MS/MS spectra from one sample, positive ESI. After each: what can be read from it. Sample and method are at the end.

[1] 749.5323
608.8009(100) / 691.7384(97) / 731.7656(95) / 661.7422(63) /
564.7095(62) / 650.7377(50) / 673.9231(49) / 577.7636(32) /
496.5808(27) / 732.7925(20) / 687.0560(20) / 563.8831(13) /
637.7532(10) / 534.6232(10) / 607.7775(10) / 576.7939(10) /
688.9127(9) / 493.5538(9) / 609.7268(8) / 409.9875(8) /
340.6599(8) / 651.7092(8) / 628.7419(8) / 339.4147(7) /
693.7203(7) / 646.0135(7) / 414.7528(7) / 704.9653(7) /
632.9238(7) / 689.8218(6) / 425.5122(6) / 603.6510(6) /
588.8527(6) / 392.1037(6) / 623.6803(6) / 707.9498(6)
Best ion formula, uncertain: C40H78O10P+. This ion alone may not settle the call. Some main peaks are unassigned, so the spectrum may be mixed. Elutes at 3068 s.

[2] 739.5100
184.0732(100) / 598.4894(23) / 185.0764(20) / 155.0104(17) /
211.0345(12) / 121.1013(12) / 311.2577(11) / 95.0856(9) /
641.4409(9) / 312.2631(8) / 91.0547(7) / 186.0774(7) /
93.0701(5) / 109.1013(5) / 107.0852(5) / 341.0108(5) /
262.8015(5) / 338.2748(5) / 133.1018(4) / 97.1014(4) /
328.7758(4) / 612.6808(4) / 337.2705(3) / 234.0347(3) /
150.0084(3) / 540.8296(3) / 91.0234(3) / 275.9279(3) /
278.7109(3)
Losses from the precursor: C2H8NO4P to 598.4894. By mass alone: 121.1013 C9H13+, 109.1013 C8H13+, 95.0856 C7H11+, 93.0701 C7H9+, 91.0547 C7H7+. Formula: undetermined. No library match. Elutes at 3078 s.

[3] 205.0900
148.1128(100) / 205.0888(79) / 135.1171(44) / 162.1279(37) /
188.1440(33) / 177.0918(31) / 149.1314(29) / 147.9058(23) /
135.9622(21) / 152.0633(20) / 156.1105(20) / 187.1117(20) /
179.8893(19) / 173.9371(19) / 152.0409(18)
Formula: undetermined. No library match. Elutes at 3136 s.

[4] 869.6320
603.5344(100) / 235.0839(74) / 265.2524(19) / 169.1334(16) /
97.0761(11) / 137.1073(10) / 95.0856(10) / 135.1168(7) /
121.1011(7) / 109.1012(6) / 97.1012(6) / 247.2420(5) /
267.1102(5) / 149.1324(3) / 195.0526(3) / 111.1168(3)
By mass alone: 137.1073 C8H13N2+, 135.1168 C10H15+, 121.1011 C9H13+, 109.1012 C8H13+, 97.1012 C7H13+, 97.0761 C5H9N2+, 95.0856 C7H11+. Formula: undetermined. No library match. Elutes at 3202 s.

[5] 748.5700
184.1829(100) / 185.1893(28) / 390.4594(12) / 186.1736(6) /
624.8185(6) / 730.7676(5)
Candidate ion formulas, none certain: C44H78NO8+ 0.26. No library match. Elutes at 3272 s.

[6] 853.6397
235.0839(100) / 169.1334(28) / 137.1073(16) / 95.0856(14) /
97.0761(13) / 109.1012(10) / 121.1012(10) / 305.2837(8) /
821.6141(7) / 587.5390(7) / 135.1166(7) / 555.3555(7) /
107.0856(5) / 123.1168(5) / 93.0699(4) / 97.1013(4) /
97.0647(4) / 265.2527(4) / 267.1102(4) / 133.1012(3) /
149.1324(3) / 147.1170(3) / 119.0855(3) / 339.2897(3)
By mass alone: 137.1073 C8H13N2+, 135.1166 C10H15+, 121.1012 C9H13+, 109.1012 C8H13+, 97.0761 C5H9N2+, 95.0856 C7H11+. Formula: undetermined. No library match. Elutes at 3286 s.

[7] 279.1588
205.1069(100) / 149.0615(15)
Best ion formula, uncertain: C16H23O4+. This scan alone may not settle the call. Some main peaks are unassigned, so the spectrum may be mixed. Elutes at 3337 s.

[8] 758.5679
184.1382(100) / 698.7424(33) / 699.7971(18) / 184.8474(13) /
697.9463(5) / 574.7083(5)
Best ion formula, uncertain: C42H81NO8P+. Elutes at 3342 s.

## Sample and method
Source: Homo sapiens
MS platform: LTQ Orbitrap Velos
Preparation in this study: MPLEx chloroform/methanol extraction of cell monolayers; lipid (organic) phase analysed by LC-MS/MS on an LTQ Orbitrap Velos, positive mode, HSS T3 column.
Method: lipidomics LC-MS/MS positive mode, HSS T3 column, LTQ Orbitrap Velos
Treatment: icMERS-CoV infection
Material: primary human airway epithelial cells
Time: 0 h
Title: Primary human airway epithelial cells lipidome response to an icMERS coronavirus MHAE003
